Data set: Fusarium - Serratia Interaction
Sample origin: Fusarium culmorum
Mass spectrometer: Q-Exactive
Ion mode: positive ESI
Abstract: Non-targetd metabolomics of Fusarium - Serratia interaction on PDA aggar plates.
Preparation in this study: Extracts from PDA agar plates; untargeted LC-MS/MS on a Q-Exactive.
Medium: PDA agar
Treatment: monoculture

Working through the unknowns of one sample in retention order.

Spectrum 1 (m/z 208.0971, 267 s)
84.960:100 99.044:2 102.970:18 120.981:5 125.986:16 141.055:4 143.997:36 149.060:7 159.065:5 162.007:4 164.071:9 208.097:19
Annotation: The ion is C11H14NO3+. This ion alone may not settle the call. Much of the strong signal is not assigned to this ion.

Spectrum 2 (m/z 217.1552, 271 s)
80.948:2 86.096:13[C5H12N+] 88.112:1 95.013:1 97.065:40[C6H9O+] 115.076:28[C6H11O2+] 127.038:1 128.107:21[C7H14NO+] 140.174:1 156.102:100[C8H14NO2+] 172.960:1 185.129:15[C9H17N2O2+] 199.070:2 217.156:7[precursor]
Annotation: Ion formula probably C10H21N2O3+. Estimated probability 0.85.

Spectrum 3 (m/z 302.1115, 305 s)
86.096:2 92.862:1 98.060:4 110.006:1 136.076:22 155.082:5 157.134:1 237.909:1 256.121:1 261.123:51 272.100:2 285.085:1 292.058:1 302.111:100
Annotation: By mass alone: 155.082 C7H11N2O2+, 136.076 C8H10NO+, 98.060 C5H8NO+. No confident formula. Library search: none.

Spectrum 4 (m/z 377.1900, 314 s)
81.034:4 84.081:12[C5H10N+] 88.039:3 112.076:100[C6H10NO+] 196.097:3 202.127:3 211.143:4 214.107:3 215.139:28[C10H19N2O3+] 232.119:5[C10H18NO5+] 257.150:81[C12H21N2O4+] 331.097:3 341.171:60[C16H25N2O6+] 377.192:5[precursor]
Annotation: Ion formula probably C16H29N2O8+. A better scan would help confirm this. Estimated probability 0.66.

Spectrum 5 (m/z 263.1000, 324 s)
116.071:7[C5H10NO2+] 120.081:7[C8H10N+] 123.079:4 130.065:13[C9H8N+] 132.044:4 157.076:100[C10H9N2+] 158.060:17[C10H8NO+] 175.087:52[C10H11N2O+] 199.087:2 203.081:24[C11H11N2O2+] 204.066:1 217.097:6[C12H13N2O2+] 221.092:27[C11H13N2O3+] 245.092:11[C13H13N2O3+]
Annotation: C13H15N2O4+; most likely C13H14N2O4 as [M+H]+. No structure assigned. Estimated probability 0.78.

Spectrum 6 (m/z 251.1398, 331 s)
81.070:4[C6H9+] 103.054:24[C8H7+] 107.049:22[C7H7O+] 107.085:8[C8H11+] 120.081:48[C8H10N+] 131.049:96[C9H7O+] 144.081:9[C10H10N+] 149.060:100[C9H9O2+] 159.117:4[C12H15+] 162.092:60[C10H12NO+] 181.096:4 190.086:69[C11H12NO2+] 219.113:23[C12H15N2O2+] 251.141:26[precursor]
Annotation: Ion formula probably C13H19N2O3+. Estimated probability 0.60.

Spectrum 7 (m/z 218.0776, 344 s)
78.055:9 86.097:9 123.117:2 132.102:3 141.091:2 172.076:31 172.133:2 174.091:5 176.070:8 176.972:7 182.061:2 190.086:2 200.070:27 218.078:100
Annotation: By mass alone: 141.091 C8H13O2+, 78.055 C2H8NO2+. No confident formula. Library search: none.

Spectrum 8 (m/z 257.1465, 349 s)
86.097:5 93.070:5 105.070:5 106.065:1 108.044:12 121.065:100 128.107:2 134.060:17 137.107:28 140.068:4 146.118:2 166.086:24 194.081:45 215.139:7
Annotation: By mass alone: 86.097 C5H12N+. No confident formula. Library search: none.

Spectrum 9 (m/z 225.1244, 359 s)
100.076:56[C5H10NO+] 101.950:6 113.964:2 121.084:2 137.971:5 141.959:2 142.960:2 160.973:2 160.987:5 169.133:2[C9H17N2O+] 179.090:2 179.118:2 197.128:29[C10H17N2O2+] 225.124:100[precursor]
Annotation: Ion formula probably C11H17N2O3+. This ion alone may not settle the call. Estimated probability 0.74.

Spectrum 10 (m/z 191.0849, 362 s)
78.037:9[C2H8NS+] 102.037:16[C4H8NS+] 103.021:48[C4H7OS+] 114.038:14[C5H8NS+] 114.055:100[C5H8NO2+] 120.048:61[C4H10NOS+] 131.064:15[C5H11N2S+] 132.048:13[C5H10NOS+] 148.039:9 149.043:49 149.075:43[C5H13N2OS+] 173.071:9 174.058:15[C7H12NO2S+] 191.085:48[precursor]
Annotation: C7H15N2O2S+; most likely C7H14N2O2S as [M+H]+. No structure assigned. Class: Carboxylic acids and derivatives. Estimated probability 0.88.
Structure candidates for C7H14N2O2S [M+H]+, most likely first: S-[2-(3-aminopropanoylamino)ethyl] ethanethioate, CC(=O)SCCNC(=O)CCN, p=38%; CC(=O)NCCC(=O)SCCN (in silico), p=4%; not listed, p=58%

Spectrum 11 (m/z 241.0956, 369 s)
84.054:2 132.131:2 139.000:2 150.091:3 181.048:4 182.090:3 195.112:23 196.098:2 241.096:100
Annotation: The ion is C12H14N2NaO2+. This ion alone may not settle the call.

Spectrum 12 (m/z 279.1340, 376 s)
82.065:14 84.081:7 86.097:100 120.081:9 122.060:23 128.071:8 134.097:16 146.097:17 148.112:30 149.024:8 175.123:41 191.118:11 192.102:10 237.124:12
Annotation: Precursor loses C2H2O to 237.124. Ranked ion formulas (unconfirmed): C14H19N2O4+, score 0.65. If right, neutral C14H18N2O4, [M+H]+. Assuming C14H19N2O4+: fragments: 237.124 C12H17N2O3+, 192.102 C11H14NO2+, 191.118 C11H15N2O+, 175.123 C11H15N2+, 149.024 C8H5O3+, 148.112 C10H14N+, 146.097 C10H12N+, 134.097 C9H12N+, 128.071 C6H10NO2+, 122.060 C7H8NO+, 120.081 C8H10N+, 86.097 C5H12N+, 84.081 C5H10N+, 82.065 C5H8N+. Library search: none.

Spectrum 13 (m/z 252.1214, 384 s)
86.097:13[C5H12N+] 98.060:3 119.049:6[C8H7O+] 123.044:6[C7H7O2+] 124.039:4[C6H6NO2+] 136.076:100[C8H10NO+] 144.081:5[C10H10N+] 147.044:5[C9H7O2+] 165.055:49[C9H9O3+] 182.081:57[C9H12NO3+] 190.050:5[C10H8NO3+] 206.117:8[C12H16NO2+] 211.144:22 252.122:5[precursor]
Annotation: Tentatively Tyr-C4:0, CCCC(=O)NC(Cc1ccc(O)cc1)C(=O)O (C13H17NO4, [M+H]+). Class: Carboxylic acids and derivatives. Estimated probability 0.56.
Structure candidates for C13H17NO4 [M+H]+, most likely first: Tyr-C4:0, CCCC(=O)NC(Cc1ccc(O)cc1)C(=O)O, p=56%; CC(C)C(=O)NC(Cc1ccc(O)cc1)C(=O)O, p=6%; not listed, p=38%

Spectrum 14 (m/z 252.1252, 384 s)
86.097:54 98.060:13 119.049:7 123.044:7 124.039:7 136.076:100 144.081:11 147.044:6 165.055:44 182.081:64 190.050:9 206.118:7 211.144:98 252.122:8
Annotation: By mass alone: 144.081 C10H10N+, 86.097 C5H12N+. No confident formula. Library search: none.

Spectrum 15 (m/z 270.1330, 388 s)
87.044:3 97.065:3 105.070:5[C8H9+] 124.039:81[C6H6NO2+] 136.040:4[C7H6NO2+] 140.034:4[C6H6NO3+] 140.070:3 164.034:14 190.050:16[C10H8NO3+] 196.061:52[C9H10NO4+] 224.129:4[C12H18NO3+] 229.059:53 252.123:86[C13H18NO4+] 270.133:100[precursor]
Annotation: C13H20NO5+; most likely C13H19NO5 as [M+H]+. No structure assigned. Class: Carboxylic acids and derivatives. Estimated probability 0.84.
Structure candidates for C13H19NO5 [M+H]+, most likely first: COC(O)(CC(C)C)C1Oc2cc(C)[nH]c(=O)c2O1, p=13%; not listed, p=87%

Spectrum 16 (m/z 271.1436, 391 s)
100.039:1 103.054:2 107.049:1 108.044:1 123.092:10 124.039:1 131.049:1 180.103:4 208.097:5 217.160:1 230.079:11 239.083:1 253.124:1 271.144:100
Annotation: By mass alone: 124.039 C6H6NO2+, 123.092 C7H11N2+, 107.049 C7H7O+, 103.054 C8H7+, 100.039 C4H6NO2+. No confident formula. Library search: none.

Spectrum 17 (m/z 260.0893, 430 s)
86.097:51[C5H12N+] 100.039:57[C4H6NO2+] 101.023:31[C4H5O3+] 107.888:3 117.015:3 128.034:50[C5H6NO3+] 130.050:6[C5H8NO3+] 146.045:5[C5H8NO4+] 168.102:91[C9H14NO2+] 196.097:100[C10H14NO3+] 214.107:87 224.092:3 242.103:17 260.089:66[precursor]
Annotation: Ion formula probably C12H15NNaO4+. This ion alone may not settle the call. Estimated probability 0.59.

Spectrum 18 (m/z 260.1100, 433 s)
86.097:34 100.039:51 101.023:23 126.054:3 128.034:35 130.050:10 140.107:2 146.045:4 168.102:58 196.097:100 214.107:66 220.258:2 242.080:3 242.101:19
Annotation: By mass alone: 86.097 C5H12N+. No confident formula. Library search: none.

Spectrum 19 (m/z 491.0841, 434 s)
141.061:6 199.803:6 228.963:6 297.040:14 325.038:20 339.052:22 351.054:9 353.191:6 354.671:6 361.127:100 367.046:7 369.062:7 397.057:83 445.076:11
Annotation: Ranked ion formulas (unconfirmed): C23H23O8S2+, score 0.31. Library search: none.

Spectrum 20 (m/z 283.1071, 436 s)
185.071:15[C11H9N2O+] 211.087:20[C13H11N2O+] 217.884:3 235.086:4[C15H11N2O+] 239.081:13[C14H11N2O2+] 247.086:12[C16H11N2O+] 265.097:4[C16H13N2O2+] 283.108:100[precursor]
Annotation: C16H15N2O3+; most likely C16H14N2O3 as [M+H]+. No structure assigned. Estimated probability 0.84.

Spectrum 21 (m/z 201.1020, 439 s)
129.055:2 131.974:14 132.081:15[C9H10N+] 141.091:5 145.102:2 149.985:5 158.085:2 159.092:100[C10H11N2+] 159.969:4 160.076:6[C10H10NO+] 177.956:3 177.980:4 184.076:4 201.102:16[precursor]
Annotation: Ion formula probably C12H13N2O+. This spectrum alone may not be enough to confirm it. Estimated probability 0.81.

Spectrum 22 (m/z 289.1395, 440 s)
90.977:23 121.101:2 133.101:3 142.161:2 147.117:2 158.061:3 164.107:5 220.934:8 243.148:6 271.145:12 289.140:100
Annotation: By mass alone: 147.117 C11H15+, 133.101 C10H13+, 121.101 C9H13+. No confident formula. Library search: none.

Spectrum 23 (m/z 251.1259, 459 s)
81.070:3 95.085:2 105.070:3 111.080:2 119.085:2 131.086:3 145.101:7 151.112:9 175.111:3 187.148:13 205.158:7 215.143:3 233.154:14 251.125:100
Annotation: By mass alone: 151.112 C10H15O+, 119.085 C9H11+, 105.070 C8H9+, 95.085 C7H11+, 81.070 C6H9+. No confident formula. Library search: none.

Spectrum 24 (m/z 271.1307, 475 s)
145.062:29[C8H10NaO+] 146.070:20 148.049:9 149.058:3 159.116:2[C12H15+] 271.130:100[precursor]
Annotation: C15H20NaO3+; most likely C15H20O3 as [M+Na]+. No structure assigned. Estimated probability 0.78.

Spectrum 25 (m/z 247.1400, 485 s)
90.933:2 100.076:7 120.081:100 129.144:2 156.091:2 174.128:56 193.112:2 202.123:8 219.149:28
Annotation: By mass alone: 174.128 C12H16N+, 120.081 C8H10N+, 100.076 C5H10NO+. No confident formula. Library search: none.

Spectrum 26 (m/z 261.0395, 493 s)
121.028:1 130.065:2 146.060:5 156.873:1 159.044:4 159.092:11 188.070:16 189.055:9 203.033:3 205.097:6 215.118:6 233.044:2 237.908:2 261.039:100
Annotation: Precursor loses CO to 233.044. No confident formula. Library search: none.

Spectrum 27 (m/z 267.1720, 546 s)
81.070:2[C6H9+] 95.086:7[C7H11+] 97.065:2[C6H9O+] 109.065:4[C7H9O+] 123.080:9[C8H11O+] 142.123:34[C8H16NO+] 164.107:7[C10H14NO+] 183.113:33[C9H15N2O2+] 203.143:2 211.107:2[C10H15N2O3+] 231.138:6 235.144:5[C13H19N2O2+] 239.176:10[C13H23N2O2+] 267.172:100[precursor]
Annotation: Ion formula probably C14H23N2O3+. This spectrum alone may not be enough to confirm it. Estimated probability 0.70.

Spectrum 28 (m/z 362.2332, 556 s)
86.097:2 101.084:2 109.992:1 118.885:1 124.076:9[C7H10NO+] 136.076:6[C8H10NO+] 182.081:5[C9H12NO3+] 183.089:2 192.138:40[C12H18NO+] 238.144:100[C13H20NO3+] 239.152:17[C13H21NO3+•] 362.232:26[precursor]
Annotation: Ion formula probably C21H32NO4+. Estimated probability 0.79.

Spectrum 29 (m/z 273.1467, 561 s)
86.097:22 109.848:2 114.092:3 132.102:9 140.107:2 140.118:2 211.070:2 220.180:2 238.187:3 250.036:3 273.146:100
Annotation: By mass alone: 140.118 C7H14N3+, 114.092 C6H12NO+, 86.097 C5H12N+. No confident formula. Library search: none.
